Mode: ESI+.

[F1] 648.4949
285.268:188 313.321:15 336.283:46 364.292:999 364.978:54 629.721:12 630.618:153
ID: The ion is C35H71NO7P+. A better scan would help confirm this. RT 3311 s.

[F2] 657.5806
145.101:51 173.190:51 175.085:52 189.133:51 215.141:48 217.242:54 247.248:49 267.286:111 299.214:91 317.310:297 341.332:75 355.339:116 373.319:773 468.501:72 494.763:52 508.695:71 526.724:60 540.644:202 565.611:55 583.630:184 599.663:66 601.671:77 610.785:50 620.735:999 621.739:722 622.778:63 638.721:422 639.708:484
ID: Ion formula probably C43H77O4+. A better scan would help confirm this. Some main peaks are unassigned, so the spectrum may be mixed. RT 3317 s.

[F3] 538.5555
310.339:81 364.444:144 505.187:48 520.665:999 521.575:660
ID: Ion formula probably C35H72NO2+. RT 3319 s.

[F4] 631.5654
93.070:85[C7H9+] 95.086:574[C7H11+] 97.101:241[C7H13+] 107.086:77[C8H11+] 109.101:382[C8H13+] 111.117:132[C8H15+] 121.101:181[C9H13+] 123.117:199[C9H15+] 125.096:30[C8H13O+] 125.133:29[C9H17+] 133.101:37[C10H13+] 135.117:156[C10H15+] 137.132:90[C10H17+] 147.117:36[C11H15+] 149.132:75[C11H17+] 151.148:46[C11H19+] 161.132:39[C12H17+] 163.148:36[C12H19+] 165.164:29[C12H21+] 175.148:31[C13H19+] 191.180:32[C14H23+] 265.253:67[C18H33O+] 267.269:56[C18H35O+] 273.257:39[C20H33+] 291.268:67[C20H35O+] 293.284:61[C20H37O+] 341.306:45[C21H41O3+] 631.566:999[C41H75O4+ (precursor)]
ID: Ion formula probably C41H75O4+. RT 3319 s.

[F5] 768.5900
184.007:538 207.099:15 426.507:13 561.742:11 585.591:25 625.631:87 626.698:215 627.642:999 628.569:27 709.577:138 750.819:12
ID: Ion formula probably C44H83NO7P+. A better scan would help confirm this. Some main peaks are unassigned, so the spectrum may be mixed. RT 3321 s.

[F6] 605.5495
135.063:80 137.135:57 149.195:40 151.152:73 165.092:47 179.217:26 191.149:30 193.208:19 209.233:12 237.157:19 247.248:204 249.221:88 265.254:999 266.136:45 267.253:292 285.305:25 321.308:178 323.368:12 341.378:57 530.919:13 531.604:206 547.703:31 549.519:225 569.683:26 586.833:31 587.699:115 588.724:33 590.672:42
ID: The ion is C39H73O4+. RT 3333 s.

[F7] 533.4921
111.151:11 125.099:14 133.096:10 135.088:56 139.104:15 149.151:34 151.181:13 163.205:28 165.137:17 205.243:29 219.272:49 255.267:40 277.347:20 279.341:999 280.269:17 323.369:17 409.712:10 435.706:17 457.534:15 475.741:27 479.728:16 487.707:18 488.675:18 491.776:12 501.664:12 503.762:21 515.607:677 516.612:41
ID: The ion is C35H65O3+. A better scan would help confirm this. Some main peaks are unassigned, so the spectrum may be mixed. RT 3344 s.

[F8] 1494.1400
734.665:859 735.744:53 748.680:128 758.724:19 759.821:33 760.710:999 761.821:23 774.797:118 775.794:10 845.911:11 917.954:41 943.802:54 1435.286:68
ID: Ion formula probably C80H164N2NaO16P2+. This ion alone may not settle the call. Some main peaks are unassigned, so the spectrum may be mixed. RT 3346 s.

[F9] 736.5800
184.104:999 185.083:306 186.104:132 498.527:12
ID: Ion formula probably C40H83NO8P+. A better scan would help confirm this. Some main peaks are unassigned, so the spectrum may be mixed. RT 3354 s.

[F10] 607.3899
95.086:14 383.140:21 439.203:218[C26H32O4P+] 495.266:999[C30H40O4P+] 551.329:280[C34H48O4P+ (C4H8 lost)] 607.391:24[C38H56O4P+ (precursor)]
ID: Ion C38H56O4P+, likely [M+H]+ of C38H55O4P; structure open. Class: Organic phosphoric acids and derivatives. (p = 0.88). RT 3362 s.
Structure candidates for C38H55O4P [M+H]+, most likely first: CC(C)(C)c1ccc(OP(=O)(Oc2ccc(C(C)(C)C)cc2C(C)(C)C)Oc2ccc(C(C)(C)C)cc2C(C)(C)C)cc1 (in silico), p=0.16; (2-tert-butylphenyl) bis(2,4-ditert-butylphenyl) phosphate, CC(C)(C)c1ccc(OP(=O)(Oc2ccccc2C(C)(C)C)Oc2ccc(C(C)(C)C)cc2C(C)(C)C)c(C(C)(C)C)c1, p=0.04; none of these, p=0.80

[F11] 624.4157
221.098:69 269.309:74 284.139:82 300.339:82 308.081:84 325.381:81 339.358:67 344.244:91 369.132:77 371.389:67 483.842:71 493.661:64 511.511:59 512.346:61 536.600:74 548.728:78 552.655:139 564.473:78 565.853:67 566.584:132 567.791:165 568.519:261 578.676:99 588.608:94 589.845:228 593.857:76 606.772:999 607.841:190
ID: Ion formula probably C38H59NO4P+. This ion alone may not settle the call. RT 3366 s.

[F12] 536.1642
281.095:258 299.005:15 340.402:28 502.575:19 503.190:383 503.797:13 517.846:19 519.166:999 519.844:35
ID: Likely siloxane background ion. A better scan would help confirm this. (p = 0.93). RT 3369 s.

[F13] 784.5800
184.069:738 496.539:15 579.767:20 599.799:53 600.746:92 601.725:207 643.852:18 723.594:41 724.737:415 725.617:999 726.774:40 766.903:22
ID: Ion formula probably C44H83NO8P+. RT 3374 s.

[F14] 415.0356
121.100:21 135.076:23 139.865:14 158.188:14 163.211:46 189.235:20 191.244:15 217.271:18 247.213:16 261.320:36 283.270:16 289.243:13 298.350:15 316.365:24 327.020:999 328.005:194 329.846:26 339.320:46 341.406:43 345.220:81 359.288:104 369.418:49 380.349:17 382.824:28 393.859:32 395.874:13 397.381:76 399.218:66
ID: Likely inorganic or metal-containing ion. A better scan would help confirm this. (p = 0.78). RT 3374 s.

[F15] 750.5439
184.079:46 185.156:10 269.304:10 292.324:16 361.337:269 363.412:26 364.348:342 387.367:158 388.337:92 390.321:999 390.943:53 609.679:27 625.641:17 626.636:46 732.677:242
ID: The ion is C43H77NO7P+. A better scan would help confirm this. RT 3386 s.

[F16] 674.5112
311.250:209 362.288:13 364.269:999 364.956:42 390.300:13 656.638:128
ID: Ion formula probably C37H73NO7P+. RT 3387 s.

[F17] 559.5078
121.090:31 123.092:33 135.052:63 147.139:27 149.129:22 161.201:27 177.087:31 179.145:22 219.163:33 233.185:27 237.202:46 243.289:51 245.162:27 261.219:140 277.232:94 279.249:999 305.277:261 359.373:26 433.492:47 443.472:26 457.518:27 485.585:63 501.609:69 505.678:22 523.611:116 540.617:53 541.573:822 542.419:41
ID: Ion formula probably C37H67O3+. This ion alone may not settle the call. Some main peaks are unassigned, so the spectrum may be mixed. RT 3392 s.

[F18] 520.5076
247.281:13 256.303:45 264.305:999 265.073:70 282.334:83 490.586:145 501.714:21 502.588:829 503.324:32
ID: The ion is C34H66NO2+. A better scan would help confirm this. Some main peaks are unassigned, so the spectrum may be mixed. RT 3395 s.

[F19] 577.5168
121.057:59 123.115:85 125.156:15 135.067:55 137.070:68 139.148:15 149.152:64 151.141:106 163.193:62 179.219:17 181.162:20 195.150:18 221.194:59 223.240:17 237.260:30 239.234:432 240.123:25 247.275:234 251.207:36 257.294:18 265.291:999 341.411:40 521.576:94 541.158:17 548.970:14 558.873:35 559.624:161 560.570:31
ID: The ion is C37H69O4+. A better scan would help confirm this. RT 3395 s.

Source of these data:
Organism or sample type: Homo sapiens
MS platform: LTQ Orbitrap Velos
Study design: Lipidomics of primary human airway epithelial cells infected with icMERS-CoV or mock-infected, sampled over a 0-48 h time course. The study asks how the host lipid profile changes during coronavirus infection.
Run details: treatment: mock infection; material: primary human airway epithelial cells; time: 0 h; method: lipidomics LC-MS/MS positive mode, HSS T3 column, LTQ Orbitrap Velos
Title: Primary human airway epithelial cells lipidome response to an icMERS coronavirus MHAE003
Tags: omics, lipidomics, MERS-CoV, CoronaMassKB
